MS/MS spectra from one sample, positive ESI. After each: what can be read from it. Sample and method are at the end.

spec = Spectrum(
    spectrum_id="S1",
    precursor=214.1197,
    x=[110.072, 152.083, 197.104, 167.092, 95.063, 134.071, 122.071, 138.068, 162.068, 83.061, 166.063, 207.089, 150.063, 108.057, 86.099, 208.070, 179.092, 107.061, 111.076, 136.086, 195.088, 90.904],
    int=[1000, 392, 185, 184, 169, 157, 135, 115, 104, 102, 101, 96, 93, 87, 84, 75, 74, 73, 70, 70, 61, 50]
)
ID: Best ion formula, uncertain: C9H16N3O3+. (p = 0.69). Retention time: 0.6 min.
Peaks:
166.063 C7H8N3O2+
162.068 C8H8N3O+
152.083 C7H10N3O+
138.068 C8H10O2+•
134.071 C7H8N3+
122.071 C6H8N3+
110.072 C5H8N3+
108.057 C5H6N3+
107.061 C6H7N2+
83.061 C4H7N2+
Possible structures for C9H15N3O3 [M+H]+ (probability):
2-methoxyethyl (2S)-2-amino-3-(1H-imidazol-5-yl)propanoate, COCCOC(=O)C(N)Cc1cnc[nH]1 0.13
CC(CO)NC(Cc1cnc[nH]1)C(=O)O 0.07
NC(Cc1cnc[nH]1)C(=O)OCCCO (in silico) 0.07
other 0.73

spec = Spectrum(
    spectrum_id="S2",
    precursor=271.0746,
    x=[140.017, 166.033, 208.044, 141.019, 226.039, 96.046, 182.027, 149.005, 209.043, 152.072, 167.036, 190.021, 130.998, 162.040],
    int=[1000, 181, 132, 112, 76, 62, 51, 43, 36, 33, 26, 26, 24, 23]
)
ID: Likely 3-(Cystein-S-yl)paracetamol, CC(=O)Nc1ccc(O)c(SCC(N)C(=O)O)c1 (C11H14N2O4S, [M+H]+). Likely class: Carboxylic acids and derivatives. (p = 0.74). Retention time: 0.6 min.
Peaks:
208.044 C10H10NO2S+
166.033 C8H8NOS+
140.017 C6H6NOS+
96.046 C5H6NO+
Possible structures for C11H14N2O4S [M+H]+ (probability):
3-(Cystein-S-yl)paracetamol, CC(=O)Nc1ccc(O)c(SCC(N)C(=O)O)c1 0.74
other 0.26

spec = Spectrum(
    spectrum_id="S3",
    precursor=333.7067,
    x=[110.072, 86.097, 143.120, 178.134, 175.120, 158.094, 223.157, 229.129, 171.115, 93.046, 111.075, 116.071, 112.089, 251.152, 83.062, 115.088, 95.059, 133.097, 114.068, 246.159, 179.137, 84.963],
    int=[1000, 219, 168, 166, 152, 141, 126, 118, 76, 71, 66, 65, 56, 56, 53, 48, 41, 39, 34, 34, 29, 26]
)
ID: Low-mass fragments fit 116.071 C5H10NO2+, 86.097 C5H12N+, 83.062 C4H7N2+. Possible markers: 86.097 (leucine or isoleucine immonium). No confident formula. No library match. Retention time: 3.1 min.

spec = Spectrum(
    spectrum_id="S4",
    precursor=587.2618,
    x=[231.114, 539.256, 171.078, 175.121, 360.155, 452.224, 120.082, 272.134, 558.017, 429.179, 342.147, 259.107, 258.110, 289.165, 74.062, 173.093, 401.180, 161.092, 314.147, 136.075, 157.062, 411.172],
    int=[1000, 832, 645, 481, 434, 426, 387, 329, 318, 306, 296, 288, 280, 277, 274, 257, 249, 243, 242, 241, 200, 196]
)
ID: Low-mass fragments fit 161.092 C6H13N2O3+, 157.062 C6H9N2O3+, 120.082 C8H10N+. Possible markers: 120.082 (phenylalanine immonium). No confident formula. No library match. Retention time: 3.5 min.

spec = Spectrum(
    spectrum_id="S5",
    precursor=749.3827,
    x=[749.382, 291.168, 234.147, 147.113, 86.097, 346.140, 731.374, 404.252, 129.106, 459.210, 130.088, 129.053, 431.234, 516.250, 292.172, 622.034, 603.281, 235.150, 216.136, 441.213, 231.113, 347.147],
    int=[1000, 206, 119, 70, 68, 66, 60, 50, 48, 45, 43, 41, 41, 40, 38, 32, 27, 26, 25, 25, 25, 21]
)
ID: Losses from the precursor: H2O to 731.374. Low-mass fragments fit 147.113 C6H15N2O2+, 130.088 C6H12NO2+, 86.097 C5H12N+. Possible markers: 86.097 (leucine or isoleucine immonium). Formula candidates: C45H53N2O8+, score 0.16. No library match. Retention time: 3.8 min.

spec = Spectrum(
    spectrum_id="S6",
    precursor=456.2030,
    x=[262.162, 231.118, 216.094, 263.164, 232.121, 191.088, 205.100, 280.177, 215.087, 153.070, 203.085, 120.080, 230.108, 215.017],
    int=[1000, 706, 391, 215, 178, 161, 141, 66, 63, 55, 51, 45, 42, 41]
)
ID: Tentatively CNCCC=C1c2ccccc2CC(OC2OC(C(=O)O)C(O)C(O)C2O)c2ccccc21 or a related isomer (C25H29NO7, [M+H]+). Likely class: Organooxygen compounds. (p = 0.68). Retention time: 3.8 min.
Peaks:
262.162 C19H20N+
231.118 C18H15+
216.094 C17H12+•
215.087 C17H11+
191.088 C15H11+
153.070 C12H9+
Possible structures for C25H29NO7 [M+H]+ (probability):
CNCCC=C1c2ccccc2CC(OC2OC(C(=O)O)C(O)C(O)C2O)c2ccccc21 0.68
CN(CCC=C1c2ccccc2CC(O)c2ccccc21)C1OC(C(=O)O)C(O)C(O)C1O 0.14
other 0.18

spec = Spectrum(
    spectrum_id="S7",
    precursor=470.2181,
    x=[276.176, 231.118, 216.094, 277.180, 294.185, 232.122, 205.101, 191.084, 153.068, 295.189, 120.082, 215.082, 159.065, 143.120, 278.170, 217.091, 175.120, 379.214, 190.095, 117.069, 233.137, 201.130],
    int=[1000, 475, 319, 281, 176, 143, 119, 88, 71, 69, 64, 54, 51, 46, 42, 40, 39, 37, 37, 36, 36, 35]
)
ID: Losses from the precursor: C6H8O6 to 294.185. Low-mass fragments fit 120.082 C8H10N+. No confident formula. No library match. Retention time: 3.9 min.

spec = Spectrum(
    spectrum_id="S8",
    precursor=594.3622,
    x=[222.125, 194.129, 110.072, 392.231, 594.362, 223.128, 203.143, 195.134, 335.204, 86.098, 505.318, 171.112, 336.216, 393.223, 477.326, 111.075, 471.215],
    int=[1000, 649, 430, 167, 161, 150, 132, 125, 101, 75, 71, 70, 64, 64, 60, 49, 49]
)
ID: Low-mass fragments fit 110.072 C5H8N3+, 86.098 C5H12N+. Possible markers: 110.072 (histidine immonium). No confident formula. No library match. Retention time: 4.4 min.

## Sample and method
Sample origin: Homo sapiens
Instrument: maXis
Material: blood plasma
Clinical group: HIV-, Lifetime MDD
Dataset: HNRC Plasma Samples - HIV+ and Control Patients - U19
